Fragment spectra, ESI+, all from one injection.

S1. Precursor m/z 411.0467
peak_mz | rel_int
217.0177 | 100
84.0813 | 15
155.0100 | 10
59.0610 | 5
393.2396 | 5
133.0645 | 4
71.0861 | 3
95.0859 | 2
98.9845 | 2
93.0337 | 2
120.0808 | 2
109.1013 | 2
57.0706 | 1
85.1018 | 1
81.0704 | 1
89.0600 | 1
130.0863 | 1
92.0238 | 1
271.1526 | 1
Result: Low-mass fragments fit 84.0813 C5H10N+. Possible markers: 84.0813 (lysine or pipecolate immonium). Formula candidates: C11H17N4O9P2+, score 0.27. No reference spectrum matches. Eluted at 4.1 min.

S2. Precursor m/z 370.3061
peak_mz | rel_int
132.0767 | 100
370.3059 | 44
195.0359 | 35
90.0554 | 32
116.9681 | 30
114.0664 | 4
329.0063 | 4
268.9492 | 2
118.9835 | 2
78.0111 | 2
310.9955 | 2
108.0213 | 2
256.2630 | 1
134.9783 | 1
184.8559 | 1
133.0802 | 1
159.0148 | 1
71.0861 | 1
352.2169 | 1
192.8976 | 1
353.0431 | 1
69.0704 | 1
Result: Assigned ions: 132.0767 C4H10N3O2+, 114.0664 C4H8N3O+, 90.0554 C3H8NO2+. Ion C20H40N3O3+, likely [M+H]+ of C20H39N3O3; structure open. Eluted at 4.2 min.

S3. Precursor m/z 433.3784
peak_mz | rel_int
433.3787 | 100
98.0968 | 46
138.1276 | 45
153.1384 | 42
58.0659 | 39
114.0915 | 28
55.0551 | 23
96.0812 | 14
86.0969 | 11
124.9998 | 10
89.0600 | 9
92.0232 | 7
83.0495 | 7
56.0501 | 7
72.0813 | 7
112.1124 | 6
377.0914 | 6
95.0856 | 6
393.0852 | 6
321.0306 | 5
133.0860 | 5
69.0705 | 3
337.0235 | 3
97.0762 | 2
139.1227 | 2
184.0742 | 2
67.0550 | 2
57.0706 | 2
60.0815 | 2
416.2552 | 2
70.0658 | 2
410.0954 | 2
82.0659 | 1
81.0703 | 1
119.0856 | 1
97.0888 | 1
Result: Low-mass fragments fit 138.1276 C9H16N+, 114.0915 C6H12NO+, 98.0968 C6H12N+. Formula: undetermined. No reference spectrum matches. Eluted at 4.2 min.

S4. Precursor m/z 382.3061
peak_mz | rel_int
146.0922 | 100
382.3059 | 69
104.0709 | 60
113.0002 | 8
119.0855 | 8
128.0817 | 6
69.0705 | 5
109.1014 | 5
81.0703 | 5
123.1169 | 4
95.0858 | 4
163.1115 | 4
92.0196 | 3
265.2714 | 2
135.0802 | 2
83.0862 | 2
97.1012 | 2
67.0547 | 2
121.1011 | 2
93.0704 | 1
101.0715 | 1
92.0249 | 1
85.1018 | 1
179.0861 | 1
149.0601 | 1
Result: Low-mass fragments fit 128.0817 C5H10N3O+, 119.0855 C9H11+, 104.0709 C4H10NO2+. Formula: undetermined. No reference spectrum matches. Eluted at 4.2 min.

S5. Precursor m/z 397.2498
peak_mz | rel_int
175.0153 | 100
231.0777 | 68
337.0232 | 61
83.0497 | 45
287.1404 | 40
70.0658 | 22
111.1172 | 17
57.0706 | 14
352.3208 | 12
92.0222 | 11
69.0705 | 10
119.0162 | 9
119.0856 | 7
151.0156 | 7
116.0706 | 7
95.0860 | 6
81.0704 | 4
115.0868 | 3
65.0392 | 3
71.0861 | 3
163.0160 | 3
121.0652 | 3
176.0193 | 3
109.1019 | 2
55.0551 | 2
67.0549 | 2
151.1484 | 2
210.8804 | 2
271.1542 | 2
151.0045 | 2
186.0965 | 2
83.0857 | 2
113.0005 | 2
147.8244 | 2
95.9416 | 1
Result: Low-mass fragments fit 111.1172 C8H15+, 83.0497 C5H7O+, 70.0658 C4H8N+. Possible markers: 70.0658 (proline immonium). Formula: undetermined. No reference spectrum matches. Eluted at 4.2 min.

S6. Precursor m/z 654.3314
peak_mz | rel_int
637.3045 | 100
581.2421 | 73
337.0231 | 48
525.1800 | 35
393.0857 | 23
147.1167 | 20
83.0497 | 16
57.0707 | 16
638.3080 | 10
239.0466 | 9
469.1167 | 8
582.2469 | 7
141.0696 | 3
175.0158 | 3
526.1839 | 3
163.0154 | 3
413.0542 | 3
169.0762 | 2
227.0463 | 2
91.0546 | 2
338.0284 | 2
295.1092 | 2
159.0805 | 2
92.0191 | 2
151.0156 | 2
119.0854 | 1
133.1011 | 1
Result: Peaks explained: 525.1800 C25H35O8P2+, 147.1167 C11H15+, 83.0497 C5H7O+, 57.0707 C4H9+. Best ion formula, uncertain: C33H54NO8P2+. Eluted at 4.2 min.

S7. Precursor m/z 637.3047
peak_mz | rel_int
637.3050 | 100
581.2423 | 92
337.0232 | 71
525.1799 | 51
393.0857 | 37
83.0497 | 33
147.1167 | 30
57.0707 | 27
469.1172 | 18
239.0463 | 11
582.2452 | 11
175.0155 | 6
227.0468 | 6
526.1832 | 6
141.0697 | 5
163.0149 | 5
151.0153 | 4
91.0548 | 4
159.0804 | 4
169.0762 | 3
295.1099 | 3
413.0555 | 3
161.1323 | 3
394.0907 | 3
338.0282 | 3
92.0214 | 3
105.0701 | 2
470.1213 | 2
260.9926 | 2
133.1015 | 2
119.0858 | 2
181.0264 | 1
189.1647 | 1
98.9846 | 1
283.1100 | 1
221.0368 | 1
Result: Main product ions: 175.0155 C6H8O4P+, 147.1167 C11H15+, 83.0497 C5H7O+, 57.0707 C4H9+. Best ion formula, uncertain: C33H51O8P2+. Eluted at 4.2 min.

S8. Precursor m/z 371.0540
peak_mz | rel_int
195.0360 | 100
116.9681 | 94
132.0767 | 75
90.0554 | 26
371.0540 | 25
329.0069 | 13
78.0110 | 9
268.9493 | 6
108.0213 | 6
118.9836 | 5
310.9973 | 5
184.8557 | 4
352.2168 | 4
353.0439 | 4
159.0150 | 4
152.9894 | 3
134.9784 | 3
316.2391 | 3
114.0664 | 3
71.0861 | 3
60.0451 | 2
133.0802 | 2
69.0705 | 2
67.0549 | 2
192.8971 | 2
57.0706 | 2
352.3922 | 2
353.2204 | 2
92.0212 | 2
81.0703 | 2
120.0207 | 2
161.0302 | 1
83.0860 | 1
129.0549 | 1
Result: Likely metal adduct ion. This scan alone may not settle the call. Eluted at 4.2 min.

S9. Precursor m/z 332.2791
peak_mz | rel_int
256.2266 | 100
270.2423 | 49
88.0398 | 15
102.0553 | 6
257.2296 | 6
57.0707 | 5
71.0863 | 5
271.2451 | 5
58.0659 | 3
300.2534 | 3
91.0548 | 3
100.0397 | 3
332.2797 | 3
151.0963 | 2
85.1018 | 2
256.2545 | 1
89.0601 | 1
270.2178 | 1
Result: Main product ions: 102.0553 C4H8NO2+, 88.0398 C3H6NO2+. Ion C18H38NO4+, likely [M+H]+ of C18H37NO4; structure open. Eluted at 4.2 min.

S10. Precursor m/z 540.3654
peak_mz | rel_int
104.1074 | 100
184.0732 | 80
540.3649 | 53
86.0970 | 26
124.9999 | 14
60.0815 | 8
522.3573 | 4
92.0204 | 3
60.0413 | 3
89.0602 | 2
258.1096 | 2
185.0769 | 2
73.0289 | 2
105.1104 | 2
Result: Ion C26H55NO8P+, likely [M+H]+ of C26H54NO8P; structure open. Eluted at 4.2 min.

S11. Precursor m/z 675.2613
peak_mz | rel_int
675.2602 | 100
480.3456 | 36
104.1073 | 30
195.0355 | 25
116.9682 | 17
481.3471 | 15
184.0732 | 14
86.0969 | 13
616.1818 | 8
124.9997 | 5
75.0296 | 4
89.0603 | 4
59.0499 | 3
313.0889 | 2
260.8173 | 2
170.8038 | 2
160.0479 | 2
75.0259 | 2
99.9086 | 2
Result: Low-mass fragments fit 104.1073 C5H14NO+, 89.0603 C4H9O2+, 86.0969 C5H12N+. Possible markers: 104.1073 (choline). Formula: undetermined. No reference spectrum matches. Eluted at 4.2 min.

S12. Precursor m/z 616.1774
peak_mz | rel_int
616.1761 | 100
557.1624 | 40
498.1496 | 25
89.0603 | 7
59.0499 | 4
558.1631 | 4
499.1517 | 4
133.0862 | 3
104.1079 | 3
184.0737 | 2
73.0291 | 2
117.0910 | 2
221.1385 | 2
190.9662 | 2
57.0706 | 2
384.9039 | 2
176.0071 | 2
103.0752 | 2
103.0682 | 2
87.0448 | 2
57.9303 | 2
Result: Low-mass fragments fit 133.0862 C6H13O3+, 89.0603 C4H9O2+, 73.0291 C3H5O2+. Possible markers: 89.0603 (polyethylene glycol unit). Formula: undetermined. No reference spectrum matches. Eluted at 4.2 min.

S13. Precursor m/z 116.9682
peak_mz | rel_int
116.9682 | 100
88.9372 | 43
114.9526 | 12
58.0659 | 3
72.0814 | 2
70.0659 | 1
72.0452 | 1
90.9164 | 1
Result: Likely inorganic or metal-containing ion. Eluted at 4.2 min.

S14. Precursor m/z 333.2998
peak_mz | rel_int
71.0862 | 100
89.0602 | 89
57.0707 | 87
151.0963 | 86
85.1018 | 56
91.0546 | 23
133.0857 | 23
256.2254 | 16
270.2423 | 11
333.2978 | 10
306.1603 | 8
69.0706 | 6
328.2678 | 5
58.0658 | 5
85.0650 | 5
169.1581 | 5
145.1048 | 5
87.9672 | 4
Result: Main product ions: 151.0963 C6H15O4+, 85.1018 C6H13+, 71.0862 C5H11+, 57.0707 C4H9+. Tentatively 2-[2-(2-tridecoxyethoxy)ethoxy]ethanol, CCCCCCCCCCCCCOCCOCCOCCO or a related isomer (C19H40O4, [M+H]+). Eluted at 4.3 min.
Structure candidates for C19H40O4 [M+H]+, most likely first: 2-[2-(2-tridecoxyethoxy)ethoxy]ethanol, CCCCCCCCCCCCCOCCOCCOCCO (0.63); 2-[2-[2-(11-methyldodecoxy)ethoxy]ethoxy]ethanol, CC(C)CCCCCCCCCCOCCOCCOCCO (0.04); something else (0.33)

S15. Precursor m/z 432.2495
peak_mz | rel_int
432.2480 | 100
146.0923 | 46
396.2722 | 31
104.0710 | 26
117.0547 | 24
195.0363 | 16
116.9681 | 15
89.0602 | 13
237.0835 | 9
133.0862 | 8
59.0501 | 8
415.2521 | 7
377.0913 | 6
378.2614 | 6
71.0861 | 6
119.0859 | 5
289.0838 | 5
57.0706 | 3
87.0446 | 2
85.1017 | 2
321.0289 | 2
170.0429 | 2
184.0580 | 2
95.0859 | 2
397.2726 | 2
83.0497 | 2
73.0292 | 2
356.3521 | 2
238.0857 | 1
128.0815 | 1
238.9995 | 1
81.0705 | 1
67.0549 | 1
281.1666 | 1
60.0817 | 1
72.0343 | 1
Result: Low-mass fragments fit 117.0547 C5H9O3+, 104.0710 C4H10NO2+, 89.0602 C4H9O2+. Possible markers: 89.0602 (polyethylene glycol unit). Formula: undetermined. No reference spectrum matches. Eluted at 4.3 min.

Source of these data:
Source: Homo sapiens
Mass spectrometer: Q-Exactive MS
Study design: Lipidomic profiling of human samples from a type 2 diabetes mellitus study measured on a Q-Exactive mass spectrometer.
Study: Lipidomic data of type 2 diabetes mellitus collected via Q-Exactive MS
